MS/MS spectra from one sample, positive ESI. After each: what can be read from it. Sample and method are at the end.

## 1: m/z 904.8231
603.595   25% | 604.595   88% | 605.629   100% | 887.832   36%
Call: Ion formula probably C57H108NO6+. The selected precursor is its M+2 isotope peak. Eluted at 1694 s.

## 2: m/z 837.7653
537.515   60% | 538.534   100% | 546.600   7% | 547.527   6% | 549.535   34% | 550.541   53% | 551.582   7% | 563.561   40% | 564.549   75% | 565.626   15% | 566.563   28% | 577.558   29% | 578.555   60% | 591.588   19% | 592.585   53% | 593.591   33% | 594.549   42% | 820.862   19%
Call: Ion formula probably C51H101N2O6+. Another ion of the same compound would help confirm this. Eluted at 1672 s.

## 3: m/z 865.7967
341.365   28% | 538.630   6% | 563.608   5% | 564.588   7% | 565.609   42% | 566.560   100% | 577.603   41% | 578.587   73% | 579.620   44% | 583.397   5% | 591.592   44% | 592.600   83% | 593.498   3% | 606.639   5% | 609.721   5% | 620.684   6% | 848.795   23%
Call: Ion formula probably C53H105N2O6+. This scan alone may not settle the call. Eluted at 1699 s.

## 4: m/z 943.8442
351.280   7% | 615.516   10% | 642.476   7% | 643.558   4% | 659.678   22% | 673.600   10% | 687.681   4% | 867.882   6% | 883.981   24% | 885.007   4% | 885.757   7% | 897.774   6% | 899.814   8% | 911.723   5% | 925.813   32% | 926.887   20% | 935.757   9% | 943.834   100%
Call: Ion formula probably C59H111N2O6+. Another ion of the same compound would help confirm this. Eluted at 1691 s.

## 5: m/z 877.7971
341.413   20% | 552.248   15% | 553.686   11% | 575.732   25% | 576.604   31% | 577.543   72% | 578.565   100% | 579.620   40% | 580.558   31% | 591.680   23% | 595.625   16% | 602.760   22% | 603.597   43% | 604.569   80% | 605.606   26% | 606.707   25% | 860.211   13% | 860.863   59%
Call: Ion formula probably C54H105N2O6+. Another ion of the same compound would help confirm this. Eluted at 1681 s.

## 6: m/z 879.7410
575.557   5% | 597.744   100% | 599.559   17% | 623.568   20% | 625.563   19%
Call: The ion is C55H100NaO6+. This scan alone may not settle the call. Eluted at 1672 s.

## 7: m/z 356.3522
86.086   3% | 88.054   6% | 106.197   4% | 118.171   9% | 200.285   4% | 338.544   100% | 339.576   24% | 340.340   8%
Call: The ion is C22H46NO2+. Much of the strong signal is not assigned to this ion. Eluted at 1674 s.

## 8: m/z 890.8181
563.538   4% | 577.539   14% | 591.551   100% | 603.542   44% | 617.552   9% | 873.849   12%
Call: Ion formula probably C56H108NO6+. Eluted at 1703 s.

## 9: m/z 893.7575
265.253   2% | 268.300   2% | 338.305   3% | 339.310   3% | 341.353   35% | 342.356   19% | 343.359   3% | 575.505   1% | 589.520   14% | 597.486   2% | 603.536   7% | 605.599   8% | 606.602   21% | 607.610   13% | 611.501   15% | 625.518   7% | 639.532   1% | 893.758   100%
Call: Ion formula probably C56H102NaO6+. Eluted at 1683 s.

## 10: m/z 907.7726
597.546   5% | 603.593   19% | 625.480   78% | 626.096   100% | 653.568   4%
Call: Ion formula probably C57H104NaO6+. Eluted at 1691 s.

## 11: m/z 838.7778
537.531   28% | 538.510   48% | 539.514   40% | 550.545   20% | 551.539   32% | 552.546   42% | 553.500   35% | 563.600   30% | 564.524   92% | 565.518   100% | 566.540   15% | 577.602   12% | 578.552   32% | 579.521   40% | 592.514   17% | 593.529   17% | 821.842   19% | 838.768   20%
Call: The ion is C52H102NO6+. The selected precursor is its M+2 isotope peak. Eluted at 1683 s.

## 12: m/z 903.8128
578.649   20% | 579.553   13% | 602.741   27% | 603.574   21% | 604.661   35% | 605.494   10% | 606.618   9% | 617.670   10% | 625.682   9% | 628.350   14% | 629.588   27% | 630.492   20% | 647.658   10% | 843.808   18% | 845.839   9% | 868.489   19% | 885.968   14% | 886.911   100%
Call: Ion formula probably C56H107N2O6+. Another ion of the same compound would help confirm this. Eluted at 1680 s.

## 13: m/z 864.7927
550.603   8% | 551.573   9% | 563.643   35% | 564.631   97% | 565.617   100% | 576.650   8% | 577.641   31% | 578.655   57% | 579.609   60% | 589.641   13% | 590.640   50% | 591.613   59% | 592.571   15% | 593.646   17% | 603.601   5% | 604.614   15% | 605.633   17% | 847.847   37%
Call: Ion formula probably C54H104NO6+. The selected precursor is its M+2 isotope peak. Eluted at 1681 s.

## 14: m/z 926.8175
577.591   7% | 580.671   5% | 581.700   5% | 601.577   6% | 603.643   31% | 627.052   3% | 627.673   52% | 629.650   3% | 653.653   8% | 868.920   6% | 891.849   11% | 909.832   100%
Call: Ion formula probably C59H108NO6+. Much of the strong signal is not assigned to this ion. Eluted at 1677 s.

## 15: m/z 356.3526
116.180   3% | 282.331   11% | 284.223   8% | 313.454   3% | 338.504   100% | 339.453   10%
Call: The ion is C22H46NO2+. Much of the strong signal is not assigned to this ion. Eluted at 1701 s.

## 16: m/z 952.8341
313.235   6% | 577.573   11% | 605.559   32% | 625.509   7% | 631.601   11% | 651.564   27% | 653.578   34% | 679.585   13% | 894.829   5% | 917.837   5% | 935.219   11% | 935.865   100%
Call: Ion formula probably C61H110NO6+. Eluted at 1687 s.

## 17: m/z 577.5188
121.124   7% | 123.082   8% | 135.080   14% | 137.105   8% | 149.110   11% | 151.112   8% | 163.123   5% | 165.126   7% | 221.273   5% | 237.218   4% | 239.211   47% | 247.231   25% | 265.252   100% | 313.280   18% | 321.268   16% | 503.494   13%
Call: Ion formula probably C37H69O4+. Much of the strong signal is not assigned to this ion. Eluted at 1695 s.

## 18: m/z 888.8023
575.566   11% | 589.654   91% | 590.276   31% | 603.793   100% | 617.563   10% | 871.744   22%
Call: The ion is C56H106NO6+. This scan alone may not settle the call. Eluted at 1679 s.

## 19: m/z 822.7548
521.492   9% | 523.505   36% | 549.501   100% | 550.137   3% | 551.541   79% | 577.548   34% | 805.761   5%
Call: Ion formula probably C51H100NO6+. Eluted at 1674 s.

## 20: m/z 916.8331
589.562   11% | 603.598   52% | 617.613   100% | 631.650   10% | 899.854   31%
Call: Ion formula probably C58H110NO6+. This scan alone may not settle the call. Eluted at 1706 s.

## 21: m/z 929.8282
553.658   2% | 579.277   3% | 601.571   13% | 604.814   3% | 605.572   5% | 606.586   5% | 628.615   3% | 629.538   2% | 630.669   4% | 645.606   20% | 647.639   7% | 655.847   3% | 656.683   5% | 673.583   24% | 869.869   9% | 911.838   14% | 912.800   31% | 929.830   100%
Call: Ion formula probably C58H109N2O6+. Another ion of the same compound would help confirm this. Eluted at 1685 s.
Peak assignments: 929.830 precursor; 912.800 C58H106NO6+; 647.639 C46H81N+•; 645.606 C42H79NO3+•; 628.615 C43H80O2+•; 606.586 C42H74N2+•

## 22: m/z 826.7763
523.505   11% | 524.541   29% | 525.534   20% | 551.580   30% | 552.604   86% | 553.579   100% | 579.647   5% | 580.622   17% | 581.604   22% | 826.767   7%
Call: Ion formula probably C51H102NO6+. The selected precursor is its M+2 isotope peak. Eluted at 1700 s.

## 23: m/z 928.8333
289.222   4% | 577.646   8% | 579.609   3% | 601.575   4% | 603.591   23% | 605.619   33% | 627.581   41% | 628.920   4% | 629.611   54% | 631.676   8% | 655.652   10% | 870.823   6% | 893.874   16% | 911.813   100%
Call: Ion formula probably C59H110NO6+. Eluted at 1704 s.

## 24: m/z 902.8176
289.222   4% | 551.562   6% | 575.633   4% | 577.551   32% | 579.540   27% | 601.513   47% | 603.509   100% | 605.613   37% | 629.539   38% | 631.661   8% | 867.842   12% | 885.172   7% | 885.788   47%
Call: Ion formula probably C57H108NO6+. Eluted at 1706 s.

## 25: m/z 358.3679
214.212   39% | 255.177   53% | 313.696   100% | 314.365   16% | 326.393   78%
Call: Ion formula probably C22H48NO2+. Much of the strong signal is not assigned to this ion. Eluted at 1697 s.

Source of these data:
Organism or sample type: Homo sapiens
Acquired on: LTQ Orbitrap Velos
Study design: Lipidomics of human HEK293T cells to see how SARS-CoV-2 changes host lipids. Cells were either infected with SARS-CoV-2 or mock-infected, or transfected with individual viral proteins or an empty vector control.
Sample metadata: material: cells; strain: HEK293T; time: 48 h
Project: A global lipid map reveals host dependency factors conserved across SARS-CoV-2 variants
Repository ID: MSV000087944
